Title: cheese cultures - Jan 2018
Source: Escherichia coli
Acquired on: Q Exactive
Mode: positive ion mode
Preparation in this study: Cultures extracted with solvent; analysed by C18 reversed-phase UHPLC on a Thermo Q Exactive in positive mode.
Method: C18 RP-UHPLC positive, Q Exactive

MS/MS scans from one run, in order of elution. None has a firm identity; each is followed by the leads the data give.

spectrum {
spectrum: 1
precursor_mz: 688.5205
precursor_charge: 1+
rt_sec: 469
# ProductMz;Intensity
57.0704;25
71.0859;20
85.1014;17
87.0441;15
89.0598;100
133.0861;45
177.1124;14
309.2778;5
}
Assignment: Assigned ions: 133.0861 C6H13O3+, 89.0598 C4H9O2+. Tentatively CCCCCCCCCCCCOCCOCCOCCOCCOCCOCCOCCOCCOCCOCCOCCO or a related isomer (C34H70O12, [M+NH4]+). Confidence 0.57.
Chance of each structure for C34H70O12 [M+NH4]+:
CCCCCCCCCCCCOCCOCCOCCOCCOCCOCCOCCOCCOCCOCCOCCO, p=57%
none of these, p=43%

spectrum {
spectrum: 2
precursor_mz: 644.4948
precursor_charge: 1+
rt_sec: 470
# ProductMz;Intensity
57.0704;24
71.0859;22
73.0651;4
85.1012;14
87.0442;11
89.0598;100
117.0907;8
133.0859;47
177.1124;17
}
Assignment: Main product ions: 133.0859 C6H13O3+, 89.0598 C4H9O2+. Tentatively CCCCCCCCCCCCOCCOCCOCCOCCOCCOCCOCCOCCOCCOCCO or a related isomer (C32H66O11, [M+NH4]+). Confidence 0.54.
Chance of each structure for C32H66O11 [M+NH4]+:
CCCCCCCCCCCCOCCOCCOCCOCCOCCOCCOCCOCCOCCOCCO, p=54%
none of these, p=46%

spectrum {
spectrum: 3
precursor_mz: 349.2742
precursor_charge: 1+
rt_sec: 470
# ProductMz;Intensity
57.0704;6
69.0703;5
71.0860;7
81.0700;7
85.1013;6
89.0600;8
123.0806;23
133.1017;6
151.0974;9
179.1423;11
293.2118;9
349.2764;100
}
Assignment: Mass differences fit C4H8 to 293.2118. Low-mass fragments fit 133.1017 C10H13+, 123.0806 C8H11O+, 89.0600 C4H9O2+, 81.0700 C6H9+, 71.0860 C5H11+.

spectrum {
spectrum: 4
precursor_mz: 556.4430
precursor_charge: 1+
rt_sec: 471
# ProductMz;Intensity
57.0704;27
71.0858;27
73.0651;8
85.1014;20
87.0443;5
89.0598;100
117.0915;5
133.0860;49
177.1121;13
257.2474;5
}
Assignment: Fragments: 133.0860 C6H13O3+, 89.0598 C4H9O2+, 71.0858 C5H11+. [M+NH4]+ of C28H58O9; probably Octaethylene glycol monododecyl ether, CCCCCCCCCCCCOCCOCCOCCOCCOCCOCCOCCOCCO or a near isomer. Confidence 0.74.
Chance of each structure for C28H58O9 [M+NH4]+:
Octaethylene glycol monododecyl ether, CCCCCCCCCCCCOCCOCCOCCOCCOCCOCCOCCOCCO, p=74%
none of these, p=26%

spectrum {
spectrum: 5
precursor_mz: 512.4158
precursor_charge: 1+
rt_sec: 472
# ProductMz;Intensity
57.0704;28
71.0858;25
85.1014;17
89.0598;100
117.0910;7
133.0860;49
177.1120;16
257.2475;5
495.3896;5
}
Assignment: Main product ions: 133.0860 C6H13O3+, 89.0598 C4H9O2+, 57.0704 C4H9+. Tentatively Dodecylheptaglycol, CCCCCCCCCCCCOCCOCCOCCOCCOCCOCCOCCO or a related isomer (C26H54O8, [M+NH4]+). Confidence 0.54.
Chance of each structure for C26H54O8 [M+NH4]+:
Dodecylheptaglycol, CCCCCCCCCCCCOCCOCCOCCOCCOCCOCCOCCO, p=54%
none of these, p=46%

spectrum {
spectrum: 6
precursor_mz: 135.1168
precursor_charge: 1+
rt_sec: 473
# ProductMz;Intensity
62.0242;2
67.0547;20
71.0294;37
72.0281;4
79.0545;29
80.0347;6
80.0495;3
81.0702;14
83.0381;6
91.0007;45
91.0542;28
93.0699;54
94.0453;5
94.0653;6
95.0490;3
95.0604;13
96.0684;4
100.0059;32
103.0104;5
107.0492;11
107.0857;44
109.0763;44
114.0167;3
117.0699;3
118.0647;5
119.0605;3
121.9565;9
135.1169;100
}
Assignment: Mass differences fit C2H4 to 107.0857, C3H6 to 93.0699, C4H8 to 79.0545, C5H8 to 67.0547. Main product ions: 107.0857 C8H11+, 93.0699 C7H9+. Ion formula C10H15+; adduct and structure open.

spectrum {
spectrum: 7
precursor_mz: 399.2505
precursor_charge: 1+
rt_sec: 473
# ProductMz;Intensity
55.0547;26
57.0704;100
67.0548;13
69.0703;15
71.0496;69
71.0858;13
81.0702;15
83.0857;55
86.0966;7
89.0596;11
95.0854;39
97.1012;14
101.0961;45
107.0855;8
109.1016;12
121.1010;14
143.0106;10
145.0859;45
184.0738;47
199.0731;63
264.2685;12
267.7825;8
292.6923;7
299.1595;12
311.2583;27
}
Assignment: Low-mass fragments fit 145.0859 C7H13O3+, 101.0961 C6H13O+, 83.0857 C6H11+, 71.0496 C4H7O+, 57.0704 C4H9+. Tentative formulas, best first: C18H40O7P+ 0.40; C23H36NaO4+ 0.10.

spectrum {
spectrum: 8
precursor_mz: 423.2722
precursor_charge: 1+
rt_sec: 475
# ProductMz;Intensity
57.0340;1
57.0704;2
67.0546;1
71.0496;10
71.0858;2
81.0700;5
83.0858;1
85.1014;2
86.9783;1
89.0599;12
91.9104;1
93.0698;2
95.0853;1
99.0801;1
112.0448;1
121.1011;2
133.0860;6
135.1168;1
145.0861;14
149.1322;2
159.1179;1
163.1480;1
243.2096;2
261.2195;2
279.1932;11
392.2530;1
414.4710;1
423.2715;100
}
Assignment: Mass differences fit C6H10O5 to 261.2195, C6H12O6 to 243.2096. Best ion formula, uncertain: C22H40NaO6+. This ion alone may not settle the call. Confidence 0.66.

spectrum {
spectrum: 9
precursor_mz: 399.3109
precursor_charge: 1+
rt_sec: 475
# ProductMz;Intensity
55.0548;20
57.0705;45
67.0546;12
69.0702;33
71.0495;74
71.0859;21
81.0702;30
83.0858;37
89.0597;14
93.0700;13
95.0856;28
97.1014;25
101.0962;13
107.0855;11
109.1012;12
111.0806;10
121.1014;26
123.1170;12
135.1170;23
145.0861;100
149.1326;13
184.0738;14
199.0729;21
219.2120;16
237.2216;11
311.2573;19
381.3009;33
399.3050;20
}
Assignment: Mass differences fit H2O to 381.3009. Assigned ions: 145.0861 C7H13O3+, 71.0495 C4H7O+, 57.0705 C4H9+. C23H43O5+; most likely C23H42O5 as [M+H]+. No structure assigned. Confidence 0.89.

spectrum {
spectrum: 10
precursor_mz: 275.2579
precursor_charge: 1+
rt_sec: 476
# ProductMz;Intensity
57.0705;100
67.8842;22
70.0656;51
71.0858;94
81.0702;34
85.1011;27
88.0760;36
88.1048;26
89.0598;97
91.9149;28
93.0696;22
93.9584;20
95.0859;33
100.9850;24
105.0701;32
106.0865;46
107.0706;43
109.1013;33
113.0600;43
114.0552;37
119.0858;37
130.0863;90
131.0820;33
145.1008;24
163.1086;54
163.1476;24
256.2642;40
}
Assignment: Low-mass fragments fit 107.0706 C4H11O3+, 89.0598 C4H9O2+, 71.0858 C5H11+, 70.0656 C4H8N+, 57.0705 C4H9+.

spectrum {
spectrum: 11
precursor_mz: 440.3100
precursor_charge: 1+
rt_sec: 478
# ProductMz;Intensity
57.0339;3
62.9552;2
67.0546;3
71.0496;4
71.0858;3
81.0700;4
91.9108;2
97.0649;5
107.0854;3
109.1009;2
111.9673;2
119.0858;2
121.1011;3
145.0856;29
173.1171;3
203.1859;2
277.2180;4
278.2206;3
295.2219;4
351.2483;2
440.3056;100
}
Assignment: Low-mass fragments fit 121.1011 C9H13+, 97.0649 C6H9O+, 81.0700 C6H9+, 71.0858 C5H11+, 71.0496 C4H7O+.

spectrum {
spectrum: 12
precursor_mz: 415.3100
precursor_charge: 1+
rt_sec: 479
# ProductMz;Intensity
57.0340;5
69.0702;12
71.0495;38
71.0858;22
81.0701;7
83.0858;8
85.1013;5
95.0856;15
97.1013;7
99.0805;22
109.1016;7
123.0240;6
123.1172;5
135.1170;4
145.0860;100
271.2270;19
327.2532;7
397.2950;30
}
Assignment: Low-mass fragments fit 145.0860 C7H13O3+, 99.0805 C6H11O+, 95.0856 C7H11+, 71.0858 C5H11+, 71.0495 C4H7O+.

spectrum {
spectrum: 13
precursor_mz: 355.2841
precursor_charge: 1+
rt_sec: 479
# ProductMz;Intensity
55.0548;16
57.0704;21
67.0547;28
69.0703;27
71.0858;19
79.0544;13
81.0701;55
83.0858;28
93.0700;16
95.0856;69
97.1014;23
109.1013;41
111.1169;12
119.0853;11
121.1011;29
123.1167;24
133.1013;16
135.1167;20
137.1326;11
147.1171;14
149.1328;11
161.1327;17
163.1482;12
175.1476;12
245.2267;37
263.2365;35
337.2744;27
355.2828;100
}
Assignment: Mass differences fit H2O to 337.2744. Main product ions: 245.2267 C18H29+, 109.1013 C8H13+, 95.0856 C7H11+, 81.0701 C6H9+. C21H39O4+; most likely C21H38O4 as [M+H]+. No structure assigned. Confidence 0.97.

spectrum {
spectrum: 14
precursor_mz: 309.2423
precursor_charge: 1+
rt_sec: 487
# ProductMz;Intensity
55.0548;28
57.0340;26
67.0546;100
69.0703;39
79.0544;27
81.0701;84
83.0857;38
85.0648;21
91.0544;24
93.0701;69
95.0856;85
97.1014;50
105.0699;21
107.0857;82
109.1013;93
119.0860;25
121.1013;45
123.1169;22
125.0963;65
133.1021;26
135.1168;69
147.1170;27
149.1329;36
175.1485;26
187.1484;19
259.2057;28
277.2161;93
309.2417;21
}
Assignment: Mass differences fit CH4O to 277.2161. Fragments: 277.2161 C18H29O2+, 109.1013 C8H13+, 95.0856 C7H11+, 67.0546 C5H7+. A weak lead: FA 18:3;O methyl ester, C19H32O3, [M+H]+. Confidence 0.63.

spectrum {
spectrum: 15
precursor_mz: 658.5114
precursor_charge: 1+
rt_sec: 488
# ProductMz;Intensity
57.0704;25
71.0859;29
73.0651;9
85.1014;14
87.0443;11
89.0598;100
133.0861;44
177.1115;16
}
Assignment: Main product ions: 133.0861 C6H13O3+, 89.0598 C4H9O2+. Tentatively C13-Alcohol-10-ethoxylate, CCCCCCCCCCCCCOCCOCCOCCOCCOCCOCCOCCOCCOCCOCCO or a related isomer (C33H68O11, [M+NH4]+). Class: Organooxygen compounds. Confidence 0.52.
Chance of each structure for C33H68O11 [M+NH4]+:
C13-Alcohol-10-ethoxylate, CCCCCCCCCCCCCOCCOCCOCCOCCOCCOCCOCCOCCOCCOCCO, p=38%
CC(C)CCCCCCCCCCOCCOCCOCCOCCOCCOCCOCCOCCOCCOCCO, p=4%
none of these, p=58%

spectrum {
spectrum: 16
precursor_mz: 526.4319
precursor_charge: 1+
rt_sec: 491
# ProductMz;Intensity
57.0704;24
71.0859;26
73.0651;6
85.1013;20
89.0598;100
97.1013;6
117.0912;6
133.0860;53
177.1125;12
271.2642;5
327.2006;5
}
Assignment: Peaks explained: 117.0912 C6H13O2+, 85.1013 C6H13+, 71.0859 C5H11+, 57.0704 C4H9+. Tentatively CCCCCCCCCCCCCOCCOCCOCCOCCOCCOCCOCCO or a related isomer (C27H56O8, [M+NH4]+). Confidence 0.69.
Chance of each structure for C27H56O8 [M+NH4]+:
CCCCCCCCCCCCCOCCOCCOCCOCCOCCOCCOCCO, p=69%
CC(C)CCCCCCCCCCOCCOCCOCCOCCOCCOCCOCCO, p=4%
none of these, p=27%

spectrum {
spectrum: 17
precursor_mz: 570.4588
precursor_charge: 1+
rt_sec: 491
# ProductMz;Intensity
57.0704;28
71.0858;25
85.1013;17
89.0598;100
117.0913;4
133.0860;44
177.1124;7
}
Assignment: Fragments: 177.1124 C8H17O4+, 133.0860 C6H13O3+, 89.0598 C4H9O2+, 85.1013 C6H13+, 71.0858 C5H11+, 57.0704 C4H9+. Tentatively CCCCCCCCCCCCCOCCOCCOCCOCCOCCOCCOCCOCCO or a related isomer (C29H60O9, [M+NH4]+). Confidence 0.54.
Chance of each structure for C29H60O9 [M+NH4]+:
CCCCCCCCCCCCCOCCOCCOCCOCCOCCOCCOCCOCCO, p=54%
CC(C)CCCCCCCCCCOCCOCCOCCOCCOCCOCCOCCOCCO, p=5%
CCCCCCCCCCCC(C)OCCOCCOCCOCCOCCOCCOCCOCCO, p=4%
none of these, p=37%

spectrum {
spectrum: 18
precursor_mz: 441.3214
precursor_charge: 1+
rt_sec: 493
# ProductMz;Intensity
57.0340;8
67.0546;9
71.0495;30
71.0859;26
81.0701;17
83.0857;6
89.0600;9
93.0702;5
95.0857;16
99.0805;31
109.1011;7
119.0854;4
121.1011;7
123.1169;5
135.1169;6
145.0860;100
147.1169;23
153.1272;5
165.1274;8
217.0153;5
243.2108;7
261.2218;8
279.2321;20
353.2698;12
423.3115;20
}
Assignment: Mass differences fit H2O to 423.3115. Assigned ions: 145.0860 C7H13O3+, 99.0805 C6H11O+. Best ion formula, uncertain: C25H45O6+.

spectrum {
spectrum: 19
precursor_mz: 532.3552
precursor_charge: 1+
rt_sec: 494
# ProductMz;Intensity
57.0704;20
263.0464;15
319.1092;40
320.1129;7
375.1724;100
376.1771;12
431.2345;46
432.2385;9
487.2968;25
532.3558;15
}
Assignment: Mass differences fit C2H7N to 487.2968. Low-mass fragments fit 57.0704 C4H9+. Tentative formulas, best first: C31H51NO4P+ 0.37.
